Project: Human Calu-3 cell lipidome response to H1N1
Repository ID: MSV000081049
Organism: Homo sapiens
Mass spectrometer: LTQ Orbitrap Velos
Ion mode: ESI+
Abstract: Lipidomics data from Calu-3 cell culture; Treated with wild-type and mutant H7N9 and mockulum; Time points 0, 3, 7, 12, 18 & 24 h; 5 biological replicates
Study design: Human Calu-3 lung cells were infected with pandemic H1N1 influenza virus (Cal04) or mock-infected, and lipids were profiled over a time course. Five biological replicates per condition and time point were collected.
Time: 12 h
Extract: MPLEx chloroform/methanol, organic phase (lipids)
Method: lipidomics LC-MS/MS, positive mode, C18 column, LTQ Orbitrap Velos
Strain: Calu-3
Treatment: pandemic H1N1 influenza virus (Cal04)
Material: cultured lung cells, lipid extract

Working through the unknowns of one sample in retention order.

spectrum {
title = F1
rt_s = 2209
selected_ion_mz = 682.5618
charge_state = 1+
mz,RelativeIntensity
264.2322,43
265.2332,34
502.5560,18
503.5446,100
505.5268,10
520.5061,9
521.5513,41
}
Probably HexCer 34:1;O2, C40H77NO8, as [M+H-H2O]+. This scan alone may not settle the call. Estimated probability 0.73.

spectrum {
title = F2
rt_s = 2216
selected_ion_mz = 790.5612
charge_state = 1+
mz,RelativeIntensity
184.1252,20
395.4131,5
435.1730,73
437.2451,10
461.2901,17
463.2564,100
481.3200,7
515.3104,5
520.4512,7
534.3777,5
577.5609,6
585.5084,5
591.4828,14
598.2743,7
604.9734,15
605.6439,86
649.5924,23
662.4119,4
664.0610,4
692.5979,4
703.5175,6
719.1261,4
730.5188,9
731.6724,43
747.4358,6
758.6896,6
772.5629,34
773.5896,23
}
Tentative composition C42H81NO10P+. This scan alone may not settle the call. Much of the strong signal is not assigned to this ion.

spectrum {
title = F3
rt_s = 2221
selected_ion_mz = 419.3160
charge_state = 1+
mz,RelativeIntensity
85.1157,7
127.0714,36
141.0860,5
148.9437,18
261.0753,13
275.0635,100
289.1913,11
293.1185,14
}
Composition C26H43O4+; not identified further. This scan alone may not settle the call. Much of the strong signal is not assigned to this ion.

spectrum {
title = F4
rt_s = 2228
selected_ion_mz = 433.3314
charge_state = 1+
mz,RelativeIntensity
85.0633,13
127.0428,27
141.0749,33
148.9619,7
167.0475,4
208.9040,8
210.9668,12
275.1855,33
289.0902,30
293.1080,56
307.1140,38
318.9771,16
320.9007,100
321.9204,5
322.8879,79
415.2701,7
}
Tentative composition C27H45O4+. This scan alone may not settle the call. Much of the strong signal is not assigned to this ion.

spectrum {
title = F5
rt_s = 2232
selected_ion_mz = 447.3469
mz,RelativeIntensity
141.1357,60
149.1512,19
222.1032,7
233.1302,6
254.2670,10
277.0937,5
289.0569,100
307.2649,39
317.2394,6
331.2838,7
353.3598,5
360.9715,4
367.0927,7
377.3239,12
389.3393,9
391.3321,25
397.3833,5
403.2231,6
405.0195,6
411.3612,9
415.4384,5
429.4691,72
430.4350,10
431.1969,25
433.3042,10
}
Tentative composition C28H47O4+. This scan alone may not settle the call. Much of the strong signal is not assigned to this ion.

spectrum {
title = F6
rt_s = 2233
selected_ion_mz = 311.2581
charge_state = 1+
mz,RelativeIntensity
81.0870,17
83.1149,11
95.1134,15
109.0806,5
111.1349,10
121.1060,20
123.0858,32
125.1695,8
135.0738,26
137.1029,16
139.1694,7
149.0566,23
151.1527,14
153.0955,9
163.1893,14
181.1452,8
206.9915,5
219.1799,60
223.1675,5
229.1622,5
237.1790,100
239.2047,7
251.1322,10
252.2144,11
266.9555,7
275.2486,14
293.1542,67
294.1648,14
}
Tentative composition C19H35O3+. Much of the strong signal is not assigned to this ion.

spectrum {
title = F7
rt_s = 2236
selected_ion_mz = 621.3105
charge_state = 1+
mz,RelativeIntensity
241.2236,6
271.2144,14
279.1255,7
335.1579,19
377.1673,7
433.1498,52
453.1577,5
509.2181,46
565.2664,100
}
Composition C33H51O7P2+; not identified further. This scan alone may not settle the call.

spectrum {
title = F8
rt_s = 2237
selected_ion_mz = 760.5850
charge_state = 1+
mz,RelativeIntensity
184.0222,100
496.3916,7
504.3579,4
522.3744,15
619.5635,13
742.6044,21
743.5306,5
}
Tentative composition C42H83NO8P+.

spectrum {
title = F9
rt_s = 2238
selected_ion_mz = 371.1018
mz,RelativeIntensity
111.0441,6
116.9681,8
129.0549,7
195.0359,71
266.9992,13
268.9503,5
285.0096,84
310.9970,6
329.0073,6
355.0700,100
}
Reads as siloxane background ion. Estimated probability 0.95.

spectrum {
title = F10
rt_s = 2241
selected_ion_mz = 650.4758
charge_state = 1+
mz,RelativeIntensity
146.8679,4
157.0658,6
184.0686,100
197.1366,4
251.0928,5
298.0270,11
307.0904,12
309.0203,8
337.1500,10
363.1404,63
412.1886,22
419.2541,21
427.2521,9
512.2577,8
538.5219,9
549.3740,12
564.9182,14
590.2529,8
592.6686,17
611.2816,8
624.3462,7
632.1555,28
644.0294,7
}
Composition C34H69NO8P+; not identified further.

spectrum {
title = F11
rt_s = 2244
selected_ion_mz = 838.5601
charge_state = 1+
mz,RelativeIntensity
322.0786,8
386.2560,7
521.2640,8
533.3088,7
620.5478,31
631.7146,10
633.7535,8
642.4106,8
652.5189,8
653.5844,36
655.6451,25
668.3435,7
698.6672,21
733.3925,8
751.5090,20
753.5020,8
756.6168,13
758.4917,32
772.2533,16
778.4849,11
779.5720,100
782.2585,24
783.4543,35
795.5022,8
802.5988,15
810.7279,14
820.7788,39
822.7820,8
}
Tentative composition C46H81NO10P+. Another ion of the same compound would help confirm this.

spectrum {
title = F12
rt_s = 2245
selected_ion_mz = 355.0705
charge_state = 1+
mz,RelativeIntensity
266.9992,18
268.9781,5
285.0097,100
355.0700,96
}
Reads as siloxane background ion. Estimated probability 0.95.

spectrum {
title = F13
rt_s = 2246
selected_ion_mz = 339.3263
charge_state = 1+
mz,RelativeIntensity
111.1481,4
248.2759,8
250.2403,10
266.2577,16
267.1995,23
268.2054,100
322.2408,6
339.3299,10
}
Composition C22H43O2+; not identified further. This scan alone may not settle the call. Much of the strong signal is not assigned to this ion.

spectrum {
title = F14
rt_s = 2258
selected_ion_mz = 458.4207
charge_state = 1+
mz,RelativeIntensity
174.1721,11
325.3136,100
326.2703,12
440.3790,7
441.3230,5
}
Composition C27H56NO4+; not identified further. This scan alone may not settle the call. Much of the strong signal is not assigned to this ion.

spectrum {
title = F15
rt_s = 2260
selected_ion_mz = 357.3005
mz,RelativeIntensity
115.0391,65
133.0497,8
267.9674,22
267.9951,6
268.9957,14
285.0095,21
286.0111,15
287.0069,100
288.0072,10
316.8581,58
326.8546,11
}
Tentative composition C21H41O4+. This scan alone may not settle the call.
